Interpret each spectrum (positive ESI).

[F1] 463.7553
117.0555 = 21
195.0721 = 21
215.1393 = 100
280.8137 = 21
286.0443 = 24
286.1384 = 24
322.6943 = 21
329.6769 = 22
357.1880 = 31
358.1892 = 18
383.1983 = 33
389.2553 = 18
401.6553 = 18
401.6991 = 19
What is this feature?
Low-mass fragments fit 117.0555 C5H9O3+. It comes off at 179 s.

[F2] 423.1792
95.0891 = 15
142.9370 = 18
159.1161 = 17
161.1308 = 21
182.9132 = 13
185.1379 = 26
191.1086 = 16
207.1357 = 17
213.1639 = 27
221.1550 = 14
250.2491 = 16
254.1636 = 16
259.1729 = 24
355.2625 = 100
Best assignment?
No confident match or formula. It comes off at 330 s.

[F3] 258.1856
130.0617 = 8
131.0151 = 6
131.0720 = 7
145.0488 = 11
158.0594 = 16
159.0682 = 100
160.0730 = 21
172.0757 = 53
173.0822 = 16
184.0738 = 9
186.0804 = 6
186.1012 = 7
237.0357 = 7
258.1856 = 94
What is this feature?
Likely formula C17H23NO ([M+H]+, ion C17H24NO+). A better scan would help confirm this. It comes off at 345 s.
Peaks: 158.0594 C10H8NO+; 159.0682 C10H9NO+•; 172.0757 C11H10NO+; 258.1856 precursor
Ranked candidates for C17H23NO [M+H]+: 2-n-octyl-4-hydroxyquinoline, CCCCCCCCc1cc(=O)c2ccccc2[nH]1, p=16%; 2-(4-methylheptyl)-1H-quinolin-4-one, CCCC(C)CCCc1cc(=O)c2ccccc2[nH]1, p=7%; 2-(6-methylheptyl)-1H-quinolin-4-one, CC(C)CCCCCc1cc(=O)c2ccccc2[nH]1, p=3%; 2-(5-methylheptyl)-1H-quinolin-4-one, CCC(C)CCCCc1cc(=O)c2ccccc2[nH]1, p=3%; none of these, p=71%

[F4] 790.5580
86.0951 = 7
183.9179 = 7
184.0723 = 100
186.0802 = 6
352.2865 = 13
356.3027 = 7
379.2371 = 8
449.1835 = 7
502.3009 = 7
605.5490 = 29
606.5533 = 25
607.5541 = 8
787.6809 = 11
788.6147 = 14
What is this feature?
Ion formula C42H81NO10P+; adduct and structure open. It comes off at 416 s.

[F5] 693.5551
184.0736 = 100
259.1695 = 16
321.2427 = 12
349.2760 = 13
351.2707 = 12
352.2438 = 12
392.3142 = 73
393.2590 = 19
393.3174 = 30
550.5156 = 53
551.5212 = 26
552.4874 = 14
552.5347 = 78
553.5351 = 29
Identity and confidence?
Ion formula probably C37H78N2O7P+. It comes off at 480 s.
Peaks: 259.1695 C17H23O2+; 321.2427 C20H33O3+; 552.5347 C35H70NO3+

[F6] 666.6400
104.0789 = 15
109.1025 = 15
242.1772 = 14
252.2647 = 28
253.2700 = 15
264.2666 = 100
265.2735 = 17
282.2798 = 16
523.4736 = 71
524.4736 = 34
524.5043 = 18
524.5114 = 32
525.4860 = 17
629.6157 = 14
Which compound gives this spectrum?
Ion formula probably C42H84NO4+. It comes off at 568 s.

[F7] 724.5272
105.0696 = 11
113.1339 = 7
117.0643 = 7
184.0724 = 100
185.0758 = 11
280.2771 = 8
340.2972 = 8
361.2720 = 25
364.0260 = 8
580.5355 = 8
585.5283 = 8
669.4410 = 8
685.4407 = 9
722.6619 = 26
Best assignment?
Ion formula probably C41H75NO7P+. Likely class: Glycerophospholipids. It comes off at 620 s.
Peaks: 105.0696 C8H9+

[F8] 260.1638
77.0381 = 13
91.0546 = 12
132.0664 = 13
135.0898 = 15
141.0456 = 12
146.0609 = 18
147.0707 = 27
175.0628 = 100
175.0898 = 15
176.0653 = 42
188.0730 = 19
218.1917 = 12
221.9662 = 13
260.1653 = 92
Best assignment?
[M+H]+ of C16H21NO2; a weak lead is 2-heptyl-3-hydroxy-4(1H)-Quinolone, CCCCCCCc1nc2ccccc2c(O)c1O or something close to it. It comes off at 634 s.

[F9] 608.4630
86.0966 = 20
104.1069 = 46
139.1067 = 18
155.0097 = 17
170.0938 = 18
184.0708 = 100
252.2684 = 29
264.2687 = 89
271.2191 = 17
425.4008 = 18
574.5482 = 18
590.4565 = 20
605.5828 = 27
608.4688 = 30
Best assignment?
Ion formula probably C32H67NO7P+. It comes off at 643 s.

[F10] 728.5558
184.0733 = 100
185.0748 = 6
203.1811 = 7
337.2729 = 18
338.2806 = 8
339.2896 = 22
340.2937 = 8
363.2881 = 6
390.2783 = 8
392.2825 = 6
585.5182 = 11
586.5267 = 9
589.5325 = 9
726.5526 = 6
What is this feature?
Ion formula probably C41H79NO7P+. A better scan would help confirm this. It comes off at 650 s.
Peaks: 337.2729 C21H37O3+; 339.2896 C21H39O3+; 589.5325 C35H74O4P+

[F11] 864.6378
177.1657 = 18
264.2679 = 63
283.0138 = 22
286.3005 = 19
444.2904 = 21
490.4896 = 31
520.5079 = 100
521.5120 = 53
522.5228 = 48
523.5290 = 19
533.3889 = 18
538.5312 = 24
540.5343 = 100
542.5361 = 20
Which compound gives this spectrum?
Ion formula probably C46H90NO13+. It comes off at 671 s.

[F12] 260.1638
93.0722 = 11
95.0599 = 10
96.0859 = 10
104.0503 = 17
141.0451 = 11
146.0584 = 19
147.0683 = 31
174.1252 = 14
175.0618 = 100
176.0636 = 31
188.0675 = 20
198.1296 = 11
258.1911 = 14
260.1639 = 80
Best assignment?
Likely formula C16H21NO2 ([M+H]+, ion C16H22NO2+). It comes off at 729 s.

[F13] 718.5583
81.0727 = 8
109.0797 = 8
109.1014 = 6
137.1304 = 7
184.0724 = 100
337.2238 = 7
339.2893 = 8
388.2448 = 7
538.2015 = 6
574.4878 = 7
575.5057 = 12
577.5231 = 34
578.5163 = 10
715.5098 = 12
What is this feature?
Low-mass fragments fit 109.1014 C8H13+. It comes off at 744 s.

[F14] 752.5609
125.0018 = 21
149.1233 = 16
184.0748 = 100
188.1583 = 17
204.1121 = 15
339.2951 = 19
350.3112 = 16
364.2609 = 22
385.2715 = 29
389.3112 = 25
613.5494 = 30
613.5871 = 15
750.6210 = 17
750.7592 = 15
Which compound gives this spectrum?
Ion formula probably C43H79NO7P+. It comes off at 782 s.

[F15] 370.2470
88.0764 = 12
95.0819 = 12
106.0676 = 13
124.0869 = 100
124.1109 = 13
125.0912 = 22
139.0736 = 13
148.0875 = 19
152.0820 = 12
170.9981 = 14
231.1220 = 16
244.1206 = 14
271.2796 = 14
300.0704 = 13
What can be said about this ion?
Low-mass fragments fit 152.0820 C7H10N3O+, 124.0869 C6H10N3+, 88.0764 C4H10NO+. It comes off at 802 s.

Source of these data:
Species: Homo sapiens sputum microbiota with fermented food microbes
Mass spectrometer: maXis
Study design: Co-cultures of cystic fibrosis sputum samples with fermented food samples were grown in the WinCF system. Designs include fermented foods alone, sputum alone, sputum with food, and fermented foods at varying pH.
Material: cystic fibrosis sputum
Treatment: co-culture with fermented food FF12
Dataset: CF Sputum vs. Food
Repository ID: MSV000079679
